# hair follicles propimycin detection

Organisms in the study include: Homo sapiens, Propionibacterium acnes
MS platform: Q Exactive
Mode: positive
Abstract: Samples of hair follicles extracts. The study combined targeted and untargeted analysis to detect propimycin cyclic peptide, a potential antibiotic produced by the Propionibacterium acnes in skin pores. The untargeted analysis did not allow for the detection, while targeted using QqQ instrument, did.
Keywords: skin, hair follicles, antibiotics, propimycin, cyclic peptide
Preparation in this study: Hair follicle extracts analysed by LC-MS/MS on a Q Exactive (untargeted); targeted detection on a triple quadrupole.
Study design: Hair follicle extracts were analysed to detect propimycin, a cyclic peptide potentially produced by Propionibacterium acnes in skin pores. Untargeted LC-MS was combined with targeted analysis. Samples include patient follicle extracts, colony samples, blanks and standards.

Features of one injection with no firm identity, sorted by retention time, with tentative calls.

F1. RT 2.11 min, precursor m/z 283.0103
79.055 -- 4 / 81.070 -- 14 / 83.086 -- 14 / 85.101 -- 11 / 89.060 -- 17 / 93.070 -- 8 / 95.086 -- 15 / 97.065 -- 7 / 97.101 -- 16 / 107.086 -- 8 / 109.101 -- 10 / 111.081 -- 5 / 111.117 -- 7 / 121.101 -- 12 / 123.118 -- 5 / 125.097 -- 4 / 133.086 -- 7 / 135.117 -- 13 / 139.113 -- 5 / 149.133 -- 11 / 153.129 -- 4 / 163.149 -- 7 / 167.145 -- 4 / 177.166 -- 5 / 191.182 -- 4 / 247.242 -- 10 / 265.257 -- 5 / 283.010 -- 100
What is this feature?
Fragments with one fitting formula: 97.065 C6H9O+, 89.060 C4H9O2+, 81.070 C6H9+, 79.055 C6H7+. Often a marker: 89.060 (polyethylene glycol unit); isomers are possible.

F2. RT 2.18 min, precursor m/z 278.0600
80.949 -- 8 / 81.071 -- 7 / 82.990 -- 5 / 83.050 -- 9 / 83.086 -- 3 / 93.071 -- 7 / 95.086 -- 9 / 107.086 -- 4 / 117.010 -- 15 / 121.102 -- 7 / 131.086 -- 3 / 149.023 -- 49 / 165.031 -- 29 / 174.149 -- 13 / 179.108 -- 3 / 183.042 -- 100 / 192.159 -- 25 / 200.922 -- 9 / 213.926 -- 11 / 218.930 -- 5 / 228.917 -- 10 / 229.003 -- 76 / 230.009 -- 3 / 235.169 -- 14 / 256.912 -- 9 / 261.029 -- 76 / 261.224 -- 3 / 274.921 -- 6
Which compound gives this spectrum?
Fragments with one fitting formula: 93.071 C7H9+, 83.050 C5H7O+, 81.071 C6H9+.

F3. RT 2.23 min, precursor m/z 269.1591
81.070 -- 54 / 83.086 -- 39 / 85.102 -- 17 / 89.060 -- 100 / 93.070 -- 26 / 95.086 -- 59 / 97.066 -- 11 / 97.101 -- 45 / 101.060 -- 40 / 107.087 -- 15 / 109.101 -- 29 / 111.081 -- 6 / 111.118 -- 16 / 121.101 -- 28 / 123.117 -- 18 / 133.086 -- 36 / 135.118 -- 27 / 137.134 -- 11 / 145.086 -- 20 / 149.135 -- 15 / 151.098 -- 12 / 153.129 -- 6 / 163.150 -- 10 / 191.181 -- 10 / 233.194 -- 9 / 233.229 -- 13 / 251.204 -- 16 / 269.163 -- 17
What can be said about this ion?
Ion formula probably C11H25O7+. This spectrum alone may not be enough to confirm it.

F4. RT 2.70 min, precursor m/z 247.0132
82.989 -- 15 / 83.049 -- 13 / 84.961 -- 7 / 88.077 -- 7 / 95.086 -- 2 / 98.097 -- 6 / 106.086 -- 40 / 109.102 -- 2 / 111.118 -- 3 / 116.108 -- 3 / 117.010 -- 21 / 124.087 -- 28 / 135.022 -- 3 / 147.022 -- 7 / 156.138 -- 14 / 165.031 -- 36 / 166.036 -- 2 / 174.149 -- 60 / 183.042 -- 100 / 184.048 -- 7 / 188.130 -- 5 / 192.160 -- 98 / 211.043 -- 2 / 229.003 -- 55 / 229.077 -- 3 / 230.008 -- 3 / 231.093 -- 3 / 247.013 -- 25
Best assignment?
Ion formula probably C5H13O7P2+.

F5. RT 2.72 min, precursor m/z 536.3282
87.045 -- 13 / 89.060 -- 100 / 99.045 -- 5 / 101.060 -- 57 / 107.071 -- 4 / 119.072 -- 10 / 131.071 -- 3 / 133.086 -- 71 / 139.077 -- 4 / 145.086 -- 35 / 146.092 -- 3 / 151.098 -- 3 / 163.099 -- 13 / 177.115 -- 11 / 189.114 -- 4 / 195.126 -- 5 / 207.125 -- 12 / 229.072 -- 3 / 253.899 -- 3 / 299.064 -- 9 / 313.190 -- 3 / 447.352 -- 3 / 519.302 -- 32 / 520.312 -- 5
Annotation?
C22H50NO13+; most likely C22H46O13 as [M+NH4]+. No structure assigned.
Possible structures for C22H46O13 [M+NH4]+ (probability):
- OCCOCCOCCOCCOCC(O)COCC(O)COCCOCCOCCOCCO (in silico): 9%
- OCCOCCOCCOCC(O)COCCOCCOCC(O)COCCOCCOCCO (in silico): 5%
- OCCOCC(COCCO)(COCCO)COCC(COCCO)(COCCO)COCCO: 3%
- something else: 83%

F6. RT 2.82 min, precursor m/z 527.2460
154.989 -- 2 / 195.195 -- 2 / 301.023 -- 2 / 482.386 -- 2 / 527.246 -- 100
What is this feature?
The ion is C21H44KO12+. Another ion of the same compound would help confirm this.

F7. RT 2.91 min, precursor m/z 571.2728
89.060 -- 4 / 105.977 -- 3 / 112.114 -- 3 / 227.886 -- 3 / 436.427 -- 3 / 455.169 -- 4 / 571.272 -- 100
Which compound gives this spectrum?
The ion is C23H48KO13+. Another ion of the same compound would help confirm this.

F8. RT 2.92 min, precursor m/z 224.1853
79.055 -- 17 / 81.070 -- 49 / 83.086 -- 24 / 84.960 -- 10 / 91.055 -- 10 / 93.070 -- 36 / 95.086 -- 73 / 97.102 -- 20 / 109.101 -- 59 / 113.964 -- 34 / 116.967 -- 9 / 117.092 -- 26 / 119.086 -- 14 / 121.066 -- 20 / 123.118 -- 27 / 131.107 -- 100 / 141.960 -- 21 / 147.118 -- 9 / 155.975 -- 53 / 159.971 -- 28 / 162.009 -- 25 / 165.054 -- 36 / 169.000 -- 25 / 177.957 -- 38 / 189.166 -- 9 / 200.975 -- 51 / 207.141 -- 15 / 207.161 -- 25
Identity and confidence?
Fragment formulas: 131.107 C7H15O2+, 95.086 C7H11+. C10H26NO4+; most likely C10H22O4 as [M+NH4]+. No structure assigned.

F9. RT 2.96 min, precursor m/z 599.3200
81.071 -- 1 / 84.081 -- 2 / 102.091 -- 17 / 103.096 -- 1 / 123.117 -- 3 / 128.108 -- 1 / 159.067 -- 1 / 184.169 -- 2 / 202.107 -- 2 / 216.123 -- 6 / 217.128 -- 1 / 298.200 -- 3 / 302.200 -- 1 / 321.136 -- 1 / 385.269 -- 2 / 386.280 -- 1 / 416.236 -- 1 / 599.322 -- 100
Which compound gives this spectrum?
Fragments with one fitting formula: 102.091 C5H12NO+, 84.081 C5H10N+.

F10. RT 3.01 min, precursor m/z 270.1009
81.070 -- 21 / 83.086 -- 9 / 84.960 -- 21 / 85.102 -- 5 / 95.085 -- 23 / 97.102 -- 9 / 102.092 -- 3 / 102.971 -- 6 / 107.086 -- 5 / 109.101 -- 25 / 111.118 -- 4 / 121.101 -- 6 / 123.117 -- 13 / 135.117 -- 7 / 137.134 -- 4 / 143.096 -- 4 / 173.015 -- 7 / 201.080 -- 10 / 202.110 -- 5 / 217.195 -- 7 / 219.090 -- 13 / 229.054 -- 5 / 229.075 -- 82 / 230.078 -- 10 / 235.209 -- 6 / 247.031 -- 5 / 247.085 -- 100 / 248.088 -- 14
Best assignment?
Likely metal adduct ion.

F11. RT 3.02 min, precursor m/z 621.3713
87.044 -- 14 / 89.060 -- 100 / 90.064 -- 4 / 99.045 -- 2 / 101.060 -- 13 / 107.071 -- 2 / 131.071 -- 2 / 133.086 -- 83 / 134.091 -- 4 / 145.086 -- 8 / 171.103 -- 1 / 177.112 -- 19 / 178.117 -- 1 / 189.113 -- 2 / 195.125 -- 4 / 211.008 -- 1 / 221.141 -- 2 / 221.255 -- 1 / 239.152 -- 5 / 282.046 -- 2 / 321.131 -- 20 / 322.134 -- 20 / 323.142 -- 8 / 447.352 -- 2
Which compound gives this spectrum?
Ion formula probably C27H57O15+.

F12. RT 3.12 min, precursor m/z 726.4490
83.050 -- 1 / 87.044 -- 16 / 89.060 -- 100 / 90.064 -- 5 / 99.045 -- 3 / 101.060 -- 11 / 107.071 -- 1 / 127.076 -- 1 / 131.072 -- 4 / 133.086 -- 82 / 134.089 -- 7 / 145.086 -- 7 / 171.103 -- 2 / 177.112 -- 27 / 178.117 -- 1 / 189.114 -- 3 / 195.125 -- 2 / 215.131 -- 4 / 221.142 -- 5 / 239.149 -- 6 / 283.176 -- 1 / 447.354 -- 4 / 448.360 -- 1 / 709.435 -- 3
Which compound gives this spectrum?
Assigned ions: 133.086 C6H13O3+, 89.060 C4H9O2+. C31H68NO17+; most likely C31H64O17 as [M+NH4]+. No structure assigned. Class: Glycerolipids.
Possible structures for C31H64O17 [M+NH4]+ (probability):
- OCCOCCOCCOCCOCCOCCOCCOCC(O)COCCOCCOCCOCCOCCOCCOCCO (in silico): 7%
- OCCOCCOCCOCCOCCOCCOCCOCCOCC(O)COCCOCCOCCOCCOCCOCCO (in silico): 3%
- something else: 90%

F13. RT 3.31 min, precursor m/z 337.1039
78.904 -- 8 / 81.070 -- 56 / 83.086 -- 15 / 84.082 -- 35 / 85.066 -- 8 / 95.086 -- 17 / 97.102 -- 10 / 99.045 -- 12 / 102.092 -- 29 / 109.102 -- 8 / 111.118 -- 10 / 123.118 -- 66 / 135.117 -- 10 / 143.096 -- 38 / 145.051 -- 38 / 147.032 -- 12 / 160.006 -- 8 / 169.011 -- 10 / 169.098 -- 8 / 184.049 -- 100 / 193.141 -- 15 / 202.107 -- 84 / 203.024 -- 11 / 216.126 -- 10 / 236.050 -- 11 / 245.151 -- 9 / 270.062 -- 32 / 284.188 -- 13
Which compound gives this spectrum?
Fragments with one fitting formula: 135.117 C10H15+, 111.118 C8H15+, 102.092 C5H12NO+, 99.045 C5H7O2+, 97.102 C7H13+, 95.086 C7H11+, 83.086 C6H11+, 81.070 C6H9+.

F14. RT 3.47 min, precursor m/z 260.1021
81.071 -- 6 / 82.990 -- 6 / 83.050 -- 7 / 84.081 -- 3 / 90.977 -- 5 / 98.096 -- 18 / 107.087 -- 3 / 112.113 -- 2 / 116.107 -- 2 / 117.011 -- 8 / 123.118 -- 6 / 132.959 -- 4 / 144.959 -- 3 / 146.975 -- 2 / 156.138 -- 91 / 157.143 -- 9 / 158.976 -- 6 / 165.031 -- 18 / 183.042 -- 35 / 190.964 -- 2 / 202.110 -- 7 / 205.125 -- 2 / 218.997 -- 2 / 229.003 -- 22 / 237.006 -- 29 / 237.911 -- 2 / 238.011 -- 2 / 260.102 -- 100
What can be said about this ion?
Fragments with one fitting formula: 98.096 C6H12N+, 83.050 C5H7O+, 81.071 C6H9+.

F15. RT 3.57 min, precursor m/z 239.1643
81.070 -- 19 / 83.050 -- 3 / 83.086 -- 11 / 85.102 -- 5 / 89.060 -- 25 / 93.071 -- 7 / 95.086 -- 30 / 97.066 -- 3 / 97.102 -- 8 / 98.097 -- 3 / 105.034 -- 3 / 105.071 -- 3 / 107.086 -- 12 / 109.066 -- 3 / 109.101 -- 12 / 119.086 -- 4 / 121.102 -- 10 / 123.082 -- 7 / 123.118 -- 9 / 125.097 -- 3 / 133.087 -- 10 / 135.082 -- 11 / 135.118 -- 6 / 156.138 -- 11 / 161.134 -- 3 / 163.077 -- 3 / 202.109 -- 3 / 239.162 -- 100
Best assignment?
Fragments with one fitting formula: 109.101 C8H13+, 107.086 C8H11+, 95.086 C7H11+, 93.071 C7H9+, 89.060 C4H9O2+, 85.102 C6H13+, 83.086 C6H11+, 81.070 C6H9+. Often a marker: 89.060 (polyethylene glycol unit); isomers are possible.

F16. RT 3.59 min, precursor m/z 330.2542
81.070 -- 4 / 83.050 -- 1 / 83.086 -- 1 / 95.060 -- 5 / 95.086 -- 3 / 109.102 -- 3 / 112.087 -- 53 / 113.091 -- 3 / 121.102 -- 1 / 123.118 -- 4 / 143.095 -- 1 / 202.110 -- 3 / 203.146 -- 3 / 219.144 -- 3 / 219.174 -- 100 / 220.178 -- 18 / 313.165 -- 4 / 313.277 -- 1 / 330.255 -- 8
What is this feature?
Ion formula probably C20H32N3O+.

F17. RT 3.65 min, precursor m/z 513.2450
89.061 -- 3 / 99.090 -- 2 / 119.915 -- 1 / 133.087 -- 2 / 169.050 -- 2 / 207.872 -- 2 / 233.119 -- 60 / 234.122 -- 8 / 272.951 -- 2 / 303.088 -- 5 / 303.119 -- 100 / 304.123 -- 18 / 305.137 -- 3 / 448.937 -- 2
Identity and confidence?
Formula candidates: C24H37N2O10+ 0.13.

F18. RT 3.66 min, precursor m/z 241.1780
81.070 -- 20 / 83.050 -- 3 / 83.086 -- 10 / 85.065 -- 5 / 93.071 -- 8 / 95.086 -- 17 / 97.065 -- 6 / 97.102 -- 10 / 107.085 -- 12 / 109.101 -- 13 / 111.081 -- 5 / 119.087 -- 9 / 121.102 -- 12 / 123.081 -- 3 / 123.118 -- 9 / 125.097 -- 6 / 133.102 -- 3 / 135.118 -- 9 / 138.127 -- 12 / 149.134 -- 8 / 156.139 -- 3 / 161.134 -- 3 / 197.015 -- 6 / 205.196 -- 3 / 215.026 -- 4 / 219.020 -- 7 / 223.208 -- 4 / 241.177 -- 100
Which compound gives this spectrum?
Fragments with one fitting formula: 109.101 C8H13+, 107.085 C8H11+, 95.086 C7H11+, 81.070 C6H9+.

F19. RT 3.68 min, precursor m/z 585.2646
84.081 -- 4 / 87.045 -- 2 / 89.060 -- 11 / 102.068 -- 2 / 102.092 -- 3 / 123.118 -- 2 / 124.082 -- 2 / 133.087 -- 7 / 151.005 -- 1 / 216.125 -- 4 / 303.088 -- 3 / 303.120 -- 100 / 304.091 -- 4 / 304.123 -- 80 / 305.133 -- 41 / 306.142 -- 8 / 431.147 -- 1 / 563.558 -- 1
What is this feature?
Formula candidates: C27H41N2O12+ 0.15. Fragments with one fitting formula: 89.060 C4H9O2+.
